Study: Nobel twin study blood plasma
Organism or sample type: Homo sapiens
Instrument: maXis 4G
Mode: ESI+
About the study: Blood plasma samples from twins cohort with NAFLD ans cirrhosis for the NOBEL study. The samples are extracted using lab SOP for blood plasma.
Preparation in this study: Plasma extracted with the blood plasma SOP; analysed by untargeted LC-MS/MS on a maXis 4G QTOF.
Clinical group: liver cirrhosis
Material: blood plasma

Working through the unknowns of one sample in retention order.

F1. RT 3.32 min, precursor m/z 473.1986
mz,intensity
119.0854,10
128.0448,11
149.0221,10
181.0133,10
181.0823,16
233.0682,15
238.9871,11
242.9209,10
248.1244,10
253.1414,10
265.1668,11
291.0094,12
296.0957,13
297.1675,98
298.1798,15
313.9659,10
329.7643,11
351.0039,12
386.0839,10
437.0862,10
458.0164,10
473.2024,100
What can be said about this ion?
Mass differences fit C6H8O6 to 297.1675. Low-mass fragments fit 119.0854 C9H11+.

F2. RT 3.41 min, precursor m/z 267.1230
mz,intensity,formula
101.0233,36,C4H5O3+
107.0832,6,
121.0636,10,
147.0395,7,
149.0948,43,
151.0429,11,
153.0544,13,C8H9O3+
161.0967,5,C11H13O+
165.0540,67,C9H9O3+
166.0555,6,
189.0936,13,
193.0497,15,C10H9O4+
203.1073,42,C13H15O2+
207.1008,58,C12H15O3+
211.0617,16,
221.1216,31,
222.1241,16,C13H18O3+•
231.1016,39,C14H15O3+
248.1318,5,
249.1112,18,C14H17O4+
250.1108,6,
267.1223,100,precursor
Best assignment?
Ion formula probably C14H19O5+.

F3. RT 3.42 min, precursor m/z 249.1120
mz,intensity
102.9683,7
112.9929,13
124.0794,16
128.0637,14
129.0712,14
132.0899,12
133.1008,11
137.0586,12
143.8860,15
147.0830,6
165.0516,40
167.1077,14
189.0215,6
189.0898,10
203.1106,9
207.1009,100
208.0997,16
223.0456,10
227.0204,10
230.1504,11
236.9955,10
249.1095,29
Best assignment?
Ion formula probably C14H17O4+.

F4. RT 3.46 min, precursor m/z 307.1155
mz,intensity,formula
85.0288,100,C4H5O2+
99.0869,11,
120.9445,9,
124.0847,10,
133.0394,15,
147.0840,18,
149.0953,25,C10H13O+
157.0517,26,
203.1149,9,
204.0513,12,
204.1433,9,
208.1040,16,
211.0119,10,
221.0602,12,
240.9601,8,
247.0694,14,
249.1109,25,C14H17O4+
250.1168,11,
251.1268,9,
270.0290,12,
305.2386,9,
307.1147,18,precursor
Which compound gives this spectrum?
Ion formula probably C14H20NaO6+.

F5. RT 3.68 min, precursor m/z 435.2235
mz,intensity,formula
121.1035,14,
139.1112,24,C9H15O+
158.9157,9,
160.0800,10,
162.1357,10,
163.1461,13,
173.1707,13,
176.8998,9,
177.1656,10,
178.1685,12,
187.1463,19,
205.1590,43,C14H21O+
222.1900,10,
223.1032,13,
223.1693,100,C14H23O2+
241.1806,85,C14H25O3+
242.1879,11,
259.1915,34,
286.9356,10,
381.1911,17,C20H29O7+
397.9911,10,
416.1111,14,
What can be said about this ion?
Ion formula probably C20H35O10+.

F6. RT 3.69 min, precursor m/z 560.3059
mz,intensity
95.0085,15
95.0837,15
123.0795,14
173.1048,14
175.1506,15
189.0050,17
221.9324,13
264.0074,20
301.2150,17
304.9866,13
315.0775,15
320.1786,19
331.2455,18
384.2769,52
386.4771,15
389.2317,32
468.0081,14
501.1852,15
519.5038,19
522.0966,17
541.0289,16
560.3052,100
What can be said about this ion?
Ion formula probably C27H46NO11+. Another ion of the same compound would help confirm this. Much of the strong signal is not assigned to this ion.

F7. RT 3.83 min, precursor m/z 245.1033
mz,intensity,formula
89.0375,4,
116.0497,5,C8H6N+
117.0558,2,
144.0553,4,C8H6N3+ from *Nc1nncc2ccccc12
145.0622,7,
185.0822,71,C10H9N4+ from *C(C)=NNc1nncc2ccccc12
186.0842,10,
245.1035,100,precursor
What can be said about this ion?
[M+H]+ of C12H12N4O2, probably methyl (2E)-2-(phthalazin-1-ylhydrazinylidene)propanoate, COC(=O)C(C)=NNc1nncc2ccccc12.
Chance of each structure for C12H12N4O2 [M+H]+: 76% methyl (2E)-2-(phthalazin-1-ylhydrazinylidene)propanoate, COC(=O)C(C)=NNc1nncc2ccccc12; 24% none of these

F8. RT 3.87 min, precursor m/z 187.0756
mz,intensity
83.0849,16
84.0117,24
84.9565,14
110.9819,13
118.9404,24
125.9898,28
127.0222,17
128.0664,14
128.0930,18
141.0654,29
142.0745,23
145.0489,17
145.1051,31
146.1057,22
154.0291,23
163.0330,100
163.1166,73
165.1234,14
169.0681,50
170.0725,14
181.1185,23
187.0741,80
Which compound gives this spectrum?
Ion formula probably C12H11O2+. Much of the strong signal is not assigned to this ion.
